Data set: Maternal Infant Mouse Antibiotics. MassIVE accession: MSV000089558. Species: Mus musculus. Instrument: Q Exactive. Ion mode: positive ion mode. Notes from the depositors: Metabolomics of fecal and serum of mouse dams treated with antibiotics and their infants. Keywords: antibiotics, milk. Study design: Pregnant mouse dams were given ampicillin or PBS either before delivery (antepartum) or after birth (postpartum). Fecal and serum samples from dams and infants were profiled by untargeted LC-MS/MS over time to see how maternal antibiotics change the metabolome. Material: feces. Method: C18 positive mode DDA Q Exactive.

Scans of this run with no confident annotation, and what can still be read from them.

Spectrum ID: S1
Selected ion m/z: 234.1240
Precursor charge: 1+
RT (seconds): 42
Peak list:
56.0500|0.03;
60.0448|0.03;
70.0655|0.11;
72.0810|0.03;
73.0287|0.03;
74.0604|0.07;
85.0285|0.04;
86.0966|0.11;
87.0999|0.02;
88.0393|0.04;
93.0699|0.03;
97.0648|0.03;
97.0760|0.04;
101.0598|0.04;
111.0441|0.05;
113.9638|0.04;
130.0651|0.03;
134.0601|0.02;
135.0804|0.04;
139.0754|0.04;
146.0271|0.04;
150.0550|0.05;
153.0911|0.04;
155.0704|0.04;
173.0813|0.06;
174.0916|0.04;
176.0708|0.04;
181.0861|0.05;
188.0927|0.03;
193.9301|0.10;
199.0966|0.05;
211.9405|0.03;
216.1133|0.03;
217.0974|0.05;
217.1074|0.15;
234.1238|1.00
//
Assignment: C12H16N3O2+; most likely C12H15N3O2 as [M+H]+. No structure assigned. A better scan would help confirm this. Estimated probability 0.77.

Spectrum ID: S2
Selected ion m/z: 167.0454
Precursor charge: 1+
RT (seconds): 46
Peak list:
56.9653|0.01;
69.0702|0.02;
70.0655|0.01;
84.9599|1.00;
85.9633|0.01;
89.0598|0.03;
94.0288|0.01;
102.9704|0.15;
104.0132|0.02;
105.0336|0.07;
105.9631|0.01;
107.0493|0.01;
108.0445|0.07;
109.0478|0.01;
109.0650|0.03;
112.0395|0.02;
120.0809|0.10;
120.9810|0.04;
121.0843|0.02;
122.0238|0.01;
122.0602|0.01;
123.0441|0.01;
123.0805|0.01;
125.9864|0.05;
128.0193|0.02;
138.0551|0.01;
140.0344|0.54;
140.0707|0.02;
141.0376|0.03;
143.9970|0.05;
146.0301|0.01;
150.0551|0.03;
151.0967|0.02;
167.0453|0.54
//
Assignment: Assigned ions: 140.0344 C6H6NO3+, 108.0445 C6H6NO+. C7H7N2O3+; most likely C7H6N2O3 as [M+H]+. No structure assigned. Some main peaks are unassigned, so the spectrum may be mixed.

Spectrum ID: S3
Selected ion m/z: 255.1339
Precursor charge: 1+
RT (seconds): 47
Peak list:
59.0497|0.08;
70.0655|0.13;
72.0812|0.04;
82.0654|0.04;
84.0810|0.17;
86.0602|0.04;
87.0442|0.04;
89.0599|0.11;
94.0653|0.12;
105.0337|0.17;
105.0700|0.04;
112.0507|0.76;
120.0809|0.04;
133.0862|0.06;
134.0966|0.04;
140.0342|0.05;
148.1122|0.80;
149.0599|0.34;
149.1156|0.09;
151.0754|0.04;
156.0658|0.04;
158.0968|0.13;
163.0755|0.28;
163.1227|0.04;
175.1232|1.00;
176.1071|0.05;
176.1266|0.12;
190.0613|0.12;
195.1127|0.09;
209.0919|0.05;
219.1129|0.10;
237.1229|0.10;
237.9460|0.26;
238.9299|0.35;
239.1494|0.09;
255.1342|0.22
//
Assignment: Likely pyrraline, NC(CCCCn1c(C=O)ccc1CO)C(=O)O or a close isomer (C12H18N2O4, [M+H]+). Estimated probability 0.79.
Chance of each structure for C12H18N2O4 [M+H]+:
pyrraline, NC(CCCCn1c(C=O)ccc1CO)C(=O)O 0.47
other 0.53

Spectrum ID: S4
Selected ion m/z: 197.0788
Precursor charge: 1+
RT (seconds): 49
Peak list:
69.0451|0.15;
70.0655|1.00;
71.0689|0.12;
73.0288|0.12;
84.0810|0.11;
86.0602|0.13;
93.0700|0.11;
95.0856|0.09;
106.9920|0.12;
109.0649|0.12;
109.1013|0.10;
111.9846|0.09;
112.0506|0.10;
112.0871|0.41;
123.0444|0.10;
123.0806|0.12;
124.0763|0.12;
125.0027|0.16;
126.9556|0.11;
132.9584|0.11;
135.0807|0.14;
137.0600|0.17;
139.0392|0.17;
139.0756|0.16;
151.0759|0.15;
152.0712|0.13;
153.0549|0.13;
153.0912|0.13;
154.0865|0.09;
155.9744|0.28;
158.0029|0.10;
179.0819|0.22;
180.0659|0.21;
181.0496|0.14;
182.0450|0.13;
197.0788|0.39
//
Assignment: Small ions: 153.0549 C8H9O3+, 152.0712 C8H10NO2+, 139.0392 C7H7O3+, 124.0763 C7H10NO+, 112.0506 C4H6N3O+, 86.0602 C4H8NO+, 73.0288 C3H5O2+, 69.0451 C3H5N2+.

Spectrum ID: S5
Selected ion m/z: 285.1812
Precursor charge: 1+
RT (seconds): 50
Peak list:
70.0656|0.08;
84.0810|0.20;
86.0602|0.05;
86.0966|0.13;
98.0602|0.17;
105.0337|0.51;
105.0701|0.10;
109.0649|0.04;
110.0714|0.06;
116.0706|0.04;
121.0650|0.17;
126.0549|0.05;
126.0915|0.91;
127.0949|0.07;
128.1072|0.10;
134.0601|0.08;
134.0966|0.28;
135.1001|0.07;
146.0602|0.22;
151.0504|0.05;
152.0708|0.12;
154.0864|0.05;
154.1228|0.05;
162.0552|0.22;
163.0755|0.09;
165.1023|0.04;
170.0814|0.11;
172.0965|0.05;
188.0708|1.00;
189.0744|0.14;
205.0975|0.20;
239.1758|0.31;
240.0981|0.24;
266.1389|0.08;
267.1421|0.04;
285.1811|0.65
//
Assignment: Peaks explained: 239.1758 C13H23N2O2+, 134.0966 C9H12N+, 126.0915 C7H12NO+, 105.0337 C7H5O+. Ion formula C14H25N2O4+; adduct and structure open. Estimated probability 0.92.

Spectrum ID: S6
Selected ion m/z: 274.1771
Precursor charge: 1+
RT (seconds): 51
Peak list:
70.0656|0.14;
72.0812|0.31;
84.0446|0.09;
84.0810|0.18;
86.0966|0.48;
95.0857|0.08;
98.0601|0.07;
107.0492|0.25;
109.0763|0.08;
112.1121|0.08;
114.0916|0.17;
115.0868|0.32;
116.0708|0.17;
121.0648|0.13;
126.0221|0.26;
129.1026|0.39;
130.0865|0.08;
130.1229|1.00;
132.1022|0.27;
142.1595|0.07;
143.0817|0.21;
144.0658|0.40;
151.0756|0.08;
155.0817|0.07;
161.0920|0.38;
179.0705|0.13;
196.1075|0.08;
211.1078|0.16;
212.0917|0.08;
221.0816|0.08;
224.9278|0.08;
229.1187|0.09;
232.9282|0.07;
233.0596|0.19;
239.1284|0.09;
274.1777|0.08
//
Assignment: Peaks explained: 130.1229 C7H16NO+, 86.0966 C5H12N+. Best ion formula, uncertain: C12H24N3O4+. Estimated probability 0.70.

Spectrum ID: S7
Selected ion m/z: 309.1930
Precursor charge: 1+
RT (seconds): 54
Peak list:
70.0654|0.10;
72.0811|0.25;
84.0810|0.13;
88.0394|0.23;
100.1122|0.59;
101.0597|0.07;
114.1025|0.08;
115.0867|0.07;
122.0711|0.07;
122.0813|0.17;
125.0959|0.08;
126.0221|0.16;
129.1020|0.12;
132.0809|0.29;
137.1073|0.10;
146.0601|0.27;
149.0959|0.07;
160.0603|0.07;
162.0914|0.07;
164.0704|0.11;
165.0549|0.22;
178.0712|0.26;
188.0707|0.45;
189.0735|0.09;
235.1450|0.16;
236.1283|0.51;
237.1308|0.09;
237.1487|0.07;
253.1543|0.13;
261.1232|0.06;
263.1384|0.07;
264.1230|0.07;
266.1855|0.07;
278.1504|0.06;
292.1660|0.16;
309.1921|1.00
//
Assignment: Tentative formulas, best first: C15H25N4O3+ (79% of fragment height). If right, neutral C15H24N4O3, [M+H]+. Precursor loses NH3 to 292.1660, CH5N to 278.1504. Small ions: 132.0809 C9H10N+, 129.1020 C6H13N2O+, 122.0813 C4H12NO3+, 100.1122 C6H14N+, 88.0394 C3H6NO2+, 84.0810 C5H10N+, 72.0811 C4H10N+, 70.0654 C4H8N+. Often a marker: 84.0810 (lysine or pipecolate immonium), 70.0654 (proline immonium); isomers are possible.

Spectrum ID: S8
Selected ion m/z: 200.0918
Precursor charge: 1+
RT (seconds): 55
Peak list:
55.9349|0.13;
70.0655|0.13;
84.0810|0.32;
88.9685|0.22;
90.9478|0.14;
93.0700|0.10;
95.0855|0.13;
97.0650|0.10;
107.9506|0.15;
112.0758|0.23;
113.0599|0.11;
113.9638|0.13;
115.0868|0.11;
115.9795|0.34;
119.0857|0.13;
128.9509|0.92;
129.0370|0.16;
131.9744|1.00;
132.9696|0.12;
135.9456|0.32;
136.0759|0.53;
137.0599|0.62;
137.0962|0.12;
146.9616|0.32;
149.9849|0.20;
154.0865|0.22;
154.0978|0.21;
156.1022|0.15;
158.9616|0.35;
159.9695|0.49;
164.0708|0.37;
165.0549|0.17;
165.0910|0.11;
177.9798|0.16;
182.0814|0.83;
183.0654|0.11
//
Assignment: Ion formula C9H14NO4+; adduct and structure open. A better scan would help confirm this. Some main peaks are unassigned, so the spectrum may be mixed.

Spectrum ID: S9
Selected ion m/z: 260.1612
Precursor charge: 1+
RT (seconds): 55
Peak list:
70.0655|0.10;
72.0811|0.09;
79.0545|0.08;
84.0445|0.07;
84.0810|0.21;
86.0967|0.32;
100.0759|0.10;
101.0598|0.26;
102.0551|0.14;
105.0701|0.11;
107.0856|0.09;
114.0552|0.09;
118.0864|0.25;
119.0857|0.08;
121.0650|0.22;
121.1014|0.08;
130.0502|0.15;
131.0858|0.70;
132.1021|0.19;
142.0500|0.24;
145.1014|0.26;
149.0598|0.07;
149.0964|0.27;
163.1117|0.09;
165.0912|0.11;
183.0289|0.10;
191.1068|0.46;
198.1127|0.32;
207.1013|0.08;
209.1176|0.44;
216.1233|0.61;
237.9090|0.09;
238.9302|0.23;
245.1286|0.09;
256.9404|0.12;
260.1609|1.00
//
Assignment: Small ions: 149.0964 C10H13O+, 142.0500 C6H8NO3+, 132.1021 C6H14NO2+, 121.0650 C8H9O+, 118.0864 C5H12NO2+, 101.0598 C5H9O2+, 86.0967 C5H12N+, 84.0810 C5H10N+. Often a marker: 86.0967 (leucine or isoleucine immonium), 84.0810 (lysine or pipecolate immonium); isomers are possible.

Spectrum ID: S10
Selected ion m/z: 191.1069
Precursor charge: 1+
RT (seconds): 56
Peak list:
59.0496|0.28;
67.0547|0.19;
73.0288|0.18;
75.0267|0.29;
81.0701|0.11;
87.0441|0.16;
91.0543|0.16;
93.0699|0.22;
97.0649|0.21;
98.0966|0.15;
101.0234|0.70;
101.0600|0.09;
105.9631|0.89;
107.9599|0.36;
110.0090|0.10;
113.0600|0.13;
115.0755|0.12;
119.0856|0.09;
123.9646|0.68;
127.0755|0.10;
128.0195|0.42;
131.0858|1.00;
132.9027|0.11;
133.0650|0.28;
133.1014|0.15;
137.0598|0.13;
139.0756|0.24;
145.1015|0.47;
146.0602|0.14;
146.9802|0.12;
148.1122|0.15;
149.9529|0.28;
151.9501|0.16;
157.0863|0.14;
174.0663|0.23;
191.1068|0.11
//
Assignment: Main product ions: 145.1015 C11H13+, 133.0650 C9H9O+, 131.0858 C10H11+, 59.0496 C3H7O+. Ion formula C12H15O2+; adduct and structure open.

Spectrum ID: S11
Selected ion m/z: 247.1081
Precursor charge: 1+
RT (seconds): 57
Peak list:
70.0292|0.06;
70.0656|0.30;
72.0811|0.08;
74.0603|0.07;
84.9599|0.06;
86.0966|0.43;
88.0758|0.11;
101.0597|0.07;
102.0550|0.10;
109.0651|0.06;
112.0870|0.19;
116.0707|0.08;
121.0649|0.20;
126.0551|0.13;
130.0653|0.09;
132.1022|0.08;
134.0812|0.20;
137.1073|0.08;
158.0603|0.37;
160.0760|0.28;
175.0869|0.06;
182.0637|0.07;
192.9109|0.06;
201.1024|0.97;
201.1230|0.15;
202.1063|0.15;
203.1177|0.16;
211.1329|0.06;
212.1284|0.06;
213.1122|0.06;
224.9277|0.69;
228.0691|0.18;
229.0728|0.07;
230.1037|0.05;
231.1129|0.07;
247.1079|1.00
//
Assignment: Peaks explained: 201.1024 C12H13N2O+, 158.0603 C10H8NO+. C13H15N2O3+; most likely C13H14N2O3 as [M+H]+. No structure assigned. Estimated probability 0.76.

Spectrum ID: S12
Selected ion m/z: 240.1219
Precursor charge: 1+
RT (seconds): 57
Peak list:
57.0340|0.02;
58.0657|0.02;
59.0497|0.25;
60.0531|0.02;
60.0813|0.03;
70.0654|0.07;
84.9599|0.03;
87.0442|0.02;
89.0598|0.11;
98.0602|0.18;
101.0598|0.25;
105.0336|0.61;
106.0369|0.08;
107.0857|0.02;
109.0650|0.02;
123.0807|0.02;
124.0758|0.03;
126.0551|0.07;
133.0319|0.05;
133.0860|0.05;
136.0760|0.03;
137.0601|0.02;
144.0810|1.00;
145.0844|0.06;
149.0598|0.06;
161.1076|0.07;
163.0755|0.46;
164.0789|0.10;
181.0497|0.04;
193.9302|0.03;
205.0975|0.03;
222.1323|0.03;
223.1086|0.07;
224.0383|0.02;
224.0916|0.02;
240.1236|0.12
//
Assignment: Small ions: 161.1076 C10H13N2+, 126.0551 C6H8NO2+, 101.0598 C5H9O2+, 98.0602 C5H8NO+, 89.0598 C4H9O2+, 70.0654 C4H8N+, 59.0497 C3H7O+.

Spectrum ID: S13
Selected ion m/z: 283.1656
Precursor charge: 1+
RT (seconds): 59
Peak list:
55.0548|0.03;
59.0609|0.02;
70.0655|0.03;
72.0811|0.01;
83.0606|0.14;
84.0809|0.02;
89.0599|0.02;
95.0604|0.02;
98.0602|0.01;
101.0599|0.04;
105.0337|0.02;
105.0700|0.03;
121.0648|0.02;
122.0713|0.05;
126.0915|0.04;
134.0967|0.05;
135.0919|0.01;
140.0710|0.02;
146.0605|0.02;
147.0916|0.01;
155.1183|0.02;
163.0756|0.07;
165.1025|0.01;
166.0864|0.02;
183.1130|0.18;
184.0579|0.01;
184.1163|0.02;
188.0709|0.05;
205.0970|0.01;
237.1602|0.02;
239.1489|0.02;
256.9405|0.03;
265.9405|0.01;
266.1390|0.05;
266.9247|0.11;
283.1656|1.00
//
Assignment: Fragments: 183.1130 C9H15N2O2+, 83.0606 C4H7N2+. Best ion formula, uncertain: C14H23N2O4+. Estimated probability 0.53.

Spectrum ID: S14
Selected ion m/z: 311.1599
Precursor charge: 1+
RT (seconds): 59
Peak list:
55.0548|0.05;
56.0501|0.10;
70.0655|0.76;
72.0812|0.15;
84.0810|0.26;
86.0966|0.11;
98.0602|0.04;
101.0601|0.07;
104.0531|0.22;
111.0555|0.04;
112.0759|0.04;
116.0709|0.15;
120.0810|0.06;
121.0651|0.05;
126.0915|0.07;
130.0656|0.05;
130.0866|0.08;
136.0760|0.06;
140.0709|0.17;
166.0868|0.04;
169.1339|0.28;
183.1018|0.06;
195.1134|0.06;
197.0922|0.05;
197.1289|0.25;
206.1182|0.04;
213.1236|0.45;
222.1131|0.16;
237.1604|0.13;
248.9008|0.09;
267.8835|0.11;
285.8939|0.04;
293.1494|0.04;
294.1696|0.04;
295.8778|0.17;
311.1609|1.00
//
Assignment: Best ion formula, uncertain: C15H23N2O5+. A better scan would help confirm this. Estimated probability 0.73.

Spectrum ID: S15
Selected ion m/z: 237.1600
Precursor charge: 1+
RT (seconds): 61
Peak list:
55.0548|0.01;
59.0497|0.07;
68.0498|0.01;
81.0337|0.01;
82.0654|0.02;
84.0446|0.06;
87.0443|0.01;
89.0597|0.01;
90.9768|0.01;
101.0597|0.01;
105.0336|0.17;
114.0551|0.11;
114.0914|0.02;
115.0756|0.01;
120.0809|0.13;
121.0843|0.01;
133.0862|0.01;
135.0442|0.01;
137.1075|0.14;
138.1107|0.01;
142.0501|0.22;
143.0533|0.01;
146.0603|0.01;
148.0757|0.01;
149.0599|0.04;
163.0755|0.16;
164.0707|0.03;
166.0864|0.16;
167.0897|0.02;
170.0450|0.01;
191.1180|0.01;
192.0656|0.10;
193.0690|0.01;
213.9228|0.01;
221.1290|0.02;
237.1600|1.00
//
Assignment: Best ion formula, uncertain: C13H21N2O2+. A better scan would help confirm this. Estimated probability 0.79.

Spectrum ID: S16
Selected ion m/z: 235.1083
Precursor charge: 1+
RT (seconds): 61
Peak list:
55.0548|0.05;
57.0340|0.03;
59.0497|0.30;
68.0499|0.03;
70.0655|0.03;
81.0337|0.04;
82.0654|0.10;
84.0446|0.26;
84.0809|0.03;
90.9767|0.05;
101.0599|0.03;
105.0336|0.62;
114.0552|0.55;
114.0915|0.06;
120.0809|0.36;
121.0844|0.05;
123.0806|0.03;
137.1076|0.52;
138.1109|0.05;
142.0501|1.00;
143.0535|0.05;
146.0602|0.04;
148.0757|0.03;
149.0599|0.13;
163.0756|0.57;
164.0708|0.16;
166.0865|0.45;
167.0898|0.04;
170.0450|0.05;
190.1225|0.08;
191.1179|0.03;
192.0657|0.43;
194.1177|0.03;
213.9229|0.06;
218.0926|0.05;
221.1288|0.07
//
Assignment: Assigned ions: 163.0756 C10H11O2+, 142.0501 C6H8NO3+, 105.0336 C7H5O+. Best ion formula, uncertain: C12H15N2O3+. Estimated probability 0.69.
